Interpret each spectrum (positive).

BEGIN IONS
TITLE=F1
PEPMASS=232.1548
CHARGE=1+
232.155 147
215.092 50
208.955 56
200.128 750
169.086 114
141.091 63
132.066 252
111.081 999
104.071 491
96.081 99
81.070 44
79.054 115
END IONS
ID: By mass alone: 141.091 C8H13O2+, 132.066 C5H10NO3+, 111.081 C7H11O+, 104.071 C4H10NO2+, 96.081 C6H10N+. No confident formula. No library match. RT 3.1 min.

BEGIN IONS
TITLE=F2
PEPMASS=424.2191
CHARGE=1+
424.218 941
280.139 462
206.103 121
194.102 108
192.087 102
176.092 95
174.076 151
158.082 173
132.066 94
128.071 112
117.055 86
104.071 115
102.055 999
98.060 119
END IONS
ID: By mass alone: 174.076 C7H12NO4+, 158.082 C7H12NO3+, 132.066 C5H10NO3+, 128.071 C6H10NO2+, 117.055 C5H9O3+, 104.071 C4H10NO2+, 102.055 C4H8NO2+, 98.060 C5H8NO+. No confident formula. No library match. RT 3.7 min.

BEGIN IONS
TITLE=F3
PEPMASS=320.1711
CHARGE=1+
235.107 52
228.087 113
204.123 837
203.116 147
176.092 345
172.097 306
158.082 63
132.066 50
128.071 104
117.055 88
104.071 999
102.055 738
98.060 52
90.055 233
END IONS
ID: By mass alone: 172.097 C8H14NO3+, 158.082 C7H12NO3+, 132.066 C5H10NO3+, 128.071 C6H10NO2+, 117.055 C5H9O3+, 104.071 C4H10NO2+, 102.055 C4H8NO2+, 98.060 C5H8NO+, 90.055 C3H8NO2+. No confident formula. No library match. RT 3.8 min.

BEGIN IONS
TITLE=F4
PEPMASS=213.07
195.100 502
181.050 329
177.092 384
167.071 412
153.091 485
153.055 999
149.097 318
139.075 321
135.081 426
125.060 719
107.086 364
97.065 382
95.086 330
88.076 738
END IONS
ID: By mass alone: 149.097 C10H13O+, 135.081 C9H11O+, 125.060 C7H9O2+, 107.086 C8H11+, 97.065 C6H9O+, 95.086 C7H11+, 88.076 C4H10NO+. No confident formula. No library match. RT 3.4 min.

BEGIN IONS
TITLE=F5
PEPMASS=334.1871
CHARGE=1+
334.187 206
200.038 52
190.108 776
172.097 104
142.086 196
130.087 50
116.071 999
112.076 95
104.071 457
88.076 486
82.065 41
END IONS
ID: By mass alone: 172.097 C8H14NO3+, 142.086 C7H12NO2+, 130.087 C6H12NO2+, 116.071 C5H10NO2+, 112.076 C6H10NO+, 104.071 C4H10NO2+, 88.076 C4H10NO+. No confident formula. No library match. RT 4.3 min.

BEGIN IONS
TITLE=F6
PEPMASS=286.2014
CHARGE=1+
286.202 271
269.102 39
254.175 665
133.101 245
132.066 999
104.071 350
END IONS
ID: By mass alone: 132.066 C5H10NO3+, 104.071 C4H10NO2+. No confident formula. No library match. RT 4.3 min.

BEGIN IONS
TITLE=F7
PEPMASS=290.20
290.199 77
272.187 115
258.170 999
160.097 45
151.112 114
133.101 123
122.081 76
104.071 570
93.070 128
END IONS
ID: No confident formula. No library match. RT 3.8 min.

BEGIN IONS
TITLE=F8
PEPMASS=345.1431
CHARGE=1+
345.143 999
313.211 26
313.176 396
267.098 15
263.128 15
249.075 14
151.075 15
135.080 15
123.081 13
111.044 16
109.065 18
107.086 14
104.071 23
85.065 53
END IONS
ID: By mass alone: 104.071 C4H10NO2+, 85.065 C5H9O+. No confident formula. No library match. RT 4.1 min.

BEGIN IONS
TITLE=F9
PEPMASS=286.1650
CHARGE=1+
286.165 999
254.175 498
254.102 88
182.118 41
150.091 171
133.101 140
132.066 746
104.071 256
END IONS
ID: By mass alone: 150.091 C9H12NO+, 133.101 C10H13+, 132.066 C5H10NO3+, 104.071 C4H10NO2+. No confident formula. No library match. RT 4.4 min.

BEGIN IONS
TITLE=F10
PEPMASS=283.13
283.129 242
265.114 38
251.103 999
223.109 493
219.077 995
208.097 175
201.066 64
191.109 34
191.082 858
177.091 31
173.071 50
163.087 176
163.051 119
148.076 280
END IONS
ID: No confident formula. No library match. RT 4.0 min.

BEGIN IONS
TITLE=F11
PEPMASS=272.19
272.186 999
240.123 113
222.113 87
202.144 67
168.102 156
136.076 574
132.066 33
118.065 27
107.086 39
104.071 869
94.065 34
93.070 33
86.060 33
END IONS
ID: No confident formula. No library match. RT 3.9 min.

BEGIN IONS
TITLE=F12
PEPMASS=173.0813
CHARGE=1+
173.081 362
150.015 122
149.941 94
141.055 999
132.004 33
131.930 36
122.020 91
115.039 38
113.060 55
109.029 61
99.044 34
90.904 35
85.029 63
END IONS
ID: By mass alone: 141.055 C7H9O3+, 113.060 C6H9O2+, 85.029 C4H5O2+. No confident formula. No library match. RT 3.6 min.

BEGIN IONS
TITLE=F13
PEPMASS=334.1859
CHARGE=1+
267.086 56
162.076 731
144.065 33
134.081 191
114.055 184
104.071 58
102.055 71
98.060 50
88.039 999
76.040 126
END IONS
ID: By mass alone: 162.076 C6H12NO4+, 134.081 C5H12NO3+, 114.055 C5H8NO2+, 104.071 C4H10NO2+, 102.055 C4H8NO2+, 88.039 C3H6NO2+, 76.040 C2H6NO2+. No confident formula. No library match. RT 4.8 min.

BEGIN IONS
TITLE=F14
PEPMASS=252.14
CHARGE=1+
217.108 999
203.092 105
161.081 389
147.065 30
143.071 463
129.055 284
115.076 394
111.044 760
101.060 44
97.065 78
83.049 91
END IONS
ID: By mass alone: 97.065 C6H9O+, 83.049 C5H7O+. No confident formula. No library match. RT 3.8 min.

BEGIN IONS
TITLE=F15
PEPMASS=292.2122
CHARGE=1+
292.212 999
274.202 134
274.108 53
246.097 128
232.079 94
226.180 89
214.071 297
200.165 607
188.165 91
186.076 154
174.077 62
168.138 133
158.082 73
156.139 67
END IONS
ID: By mass alone: 156.139 C9H18NO+. No confident formula. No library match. RT 4.4 min.

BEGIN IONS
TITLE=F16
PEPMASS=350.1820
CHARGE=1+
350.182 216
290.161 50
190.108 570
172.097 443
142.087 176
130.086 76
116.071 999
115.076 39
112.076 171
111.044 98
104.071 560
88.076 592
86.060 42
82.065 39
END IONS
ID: By mass alone: 172.097 C8H14NO3+, 142.087 C7H12NO2+, 130.086 C6H12NO2+, 116.071 C5H10NO2+, 112.076 C6H10NO+, 111.044 C6H7O2+, 104.071 C4H10NO2+, 88.076 C4H10NO+. No confident formula. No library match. RT 3.8 min.

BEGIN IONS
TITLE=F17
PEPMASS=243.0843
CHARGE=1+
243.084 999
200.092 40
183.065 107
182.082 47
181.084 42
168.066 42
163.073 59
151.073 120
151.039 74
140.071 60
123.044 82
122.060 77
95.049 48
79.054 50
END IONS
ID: By mass alone: 168.066 C8H10NO3+, 140.071 C7H10NO2+, 122.060 C7H8NO+, 95.049 C6H7O+, 79.054 C6H7+. No confident formula. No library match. RT 3.0 min.

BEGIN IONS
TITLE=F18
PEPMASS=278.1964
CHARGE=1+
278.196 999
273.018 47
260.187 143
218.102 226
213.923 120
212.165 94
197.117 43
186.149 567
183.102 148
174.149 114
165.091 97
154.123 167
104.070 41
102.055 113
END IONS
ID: By mass alone: 174.149 C9H20NO2+, 104.070 C4H10NO2+, 102.055 C4H8NO2+. No confident formula. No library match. RT 3.6 min.

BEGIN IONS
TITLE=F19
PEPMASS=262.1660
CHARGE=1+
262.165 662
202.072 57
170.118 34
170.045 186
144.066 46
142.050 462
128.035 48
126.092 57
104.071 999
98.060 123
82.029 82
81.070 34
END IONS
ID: By mass alone: 126.092 C7H12NO+, 104.071 C4H10NO2+, 98.060 C5H8NO+. No confident formula. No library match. RT 3.9 min.

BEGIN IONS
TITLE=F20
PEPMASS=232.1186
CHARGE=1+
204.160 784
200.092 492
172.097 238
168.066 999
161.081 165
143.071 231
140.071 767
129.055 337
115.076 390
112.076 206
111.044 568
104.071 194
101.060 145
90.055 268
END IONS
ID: By mass alone: 172.097 C8H14NO3+, 161.081 C7H13O4+, 143.071 C7H11O3+, 140.071 C7H10NO2+, 129.055 C6H9O3+, 115.076 C6H11O2+, 112.076 C6H10NO+, 111.044 C6H7O2+, 104.071 C4H10NO2+, 101.060 C5H9O2+, 90.055 C3H8NO2+. No confident formula. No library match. RT 3.8 min.

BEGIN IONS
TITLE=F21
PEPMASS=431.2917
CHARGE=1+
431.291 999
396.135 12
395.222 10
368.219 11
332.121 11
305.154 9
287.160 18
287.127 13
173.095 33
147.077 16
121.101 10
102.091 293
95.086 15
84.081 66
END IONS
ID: By mass alone: 102.091 C5H12NO+, 95.086 C7H11+, 84.081 C5H10N+. Commonly read as 84.081 (lysine or pipecolate immonium), though other structures fit. No confident formula. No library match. RT 4.8 min.

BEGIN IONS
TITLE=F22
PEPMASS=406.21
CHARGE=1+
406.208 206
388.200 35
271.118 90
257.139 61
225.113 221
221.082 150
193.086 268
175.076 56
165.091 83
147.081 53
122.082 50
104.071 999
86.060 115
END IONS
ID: By mass alone: 122.082 C4H12NO3+, 104.071 C4H10NO2+, 86.060 C4H8NO+. No confident formula. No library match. RT 4.5 min.

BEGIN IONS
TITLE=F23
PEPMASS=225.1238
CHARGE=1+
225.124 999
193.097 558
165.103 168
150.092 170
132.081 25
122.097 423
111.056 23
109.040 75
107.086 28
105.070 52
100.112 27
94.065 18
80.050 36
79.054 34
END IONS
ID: By mass alone: 165.103 C9H13N2O+, 150.092 C9H12NO+, 122.097 C8H12N+, 109.040 C5H5N2O+, 107.086 C8H11+, 105.070 C8H9+, 80.050 C5H6N+, 79.054 C6H7+. No confident formula. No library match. RT 4.2 min.

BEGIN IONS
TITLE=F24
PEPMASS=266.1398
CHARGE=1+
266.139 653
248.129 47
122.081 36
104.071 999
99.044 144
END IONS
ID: By mass alone: 104.071 C4H10NO2+, 99.044 C5H7O2+. No confident formula. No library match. RT 4.0 min.

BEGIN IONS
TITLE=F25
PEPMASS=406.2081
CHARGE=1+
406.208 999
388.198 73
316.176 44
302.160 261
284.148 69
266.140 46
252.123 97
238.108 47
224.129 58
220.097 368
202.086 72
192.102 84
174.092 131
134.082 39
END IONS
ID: No confident formula. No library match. RT 3.2 min.

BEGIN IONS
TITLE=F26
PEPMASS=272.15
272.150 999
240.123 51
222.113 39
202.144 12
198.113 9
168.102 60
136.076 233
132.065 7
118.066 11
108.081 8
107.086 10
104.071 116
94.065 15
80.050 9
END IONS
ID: By mass alone: 168.102 C9H14NO2+, 136.076 C8H10NO+, 104.071 C4H10NO2+, 94.065 C6H8N+. Commonly read as 136.076 (tyrosine immonium), though other structures fit. No confident formula. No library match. RT 3.9 min.

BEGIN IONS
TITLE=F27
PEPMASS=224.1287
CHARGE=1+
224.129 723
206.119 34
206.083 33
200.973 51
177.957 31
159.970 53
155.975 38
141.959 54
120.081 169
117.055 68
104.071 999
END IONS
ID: By mass alone: 120.081 C8H10N+, 117.055 C5H9O3+, 104.071 C4H10NO2+. Commonly read as 120.081 (phenylalanine immonium), though other structures fit. No confident formula. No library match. RT 3.5 min.

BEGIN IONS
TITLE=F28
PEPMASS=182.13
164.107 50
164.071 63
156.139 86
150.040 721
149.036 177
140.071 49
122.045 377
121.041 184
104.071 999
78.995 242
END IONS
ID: No confident formula. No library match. RT 3.0 min.

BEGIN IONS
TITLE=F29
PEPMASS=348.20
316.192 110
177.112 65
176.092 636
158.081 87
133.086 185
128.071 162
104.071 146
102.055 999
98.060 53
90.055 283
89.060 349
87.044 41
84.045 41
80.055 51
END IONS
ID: By mass alone: 158.081 C7H12NO3+, 133.086 C6H13O3+, 128.071 C6H10NO2+, 104.071 C4H10NO2+, 102.055 C4H8NO2+, 98.060 C5H8NO+, 90.055 C3H8NO2+, 89.060 C4H9O2+. Commonly read as 133.086 (polyethylene glycol unit), 89.060 (polyethylene glycol unit), though other structures fit. No confident formula. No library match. RT 4.8 min.

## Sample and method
Source given for the study: environmental samples
Acquired on: Q Exactive
Study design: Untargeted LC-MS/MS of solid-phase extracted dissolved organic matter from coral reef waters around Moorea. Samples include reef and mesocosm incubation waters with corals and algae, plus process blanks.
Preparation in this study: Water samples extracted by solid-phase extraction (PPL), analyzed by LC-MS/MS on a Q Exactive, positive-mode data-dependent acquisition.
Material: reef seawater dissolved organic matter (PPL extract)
Extract: solid-phase extraction (PPL)
Setting: coral reef, Moorea
Dataset: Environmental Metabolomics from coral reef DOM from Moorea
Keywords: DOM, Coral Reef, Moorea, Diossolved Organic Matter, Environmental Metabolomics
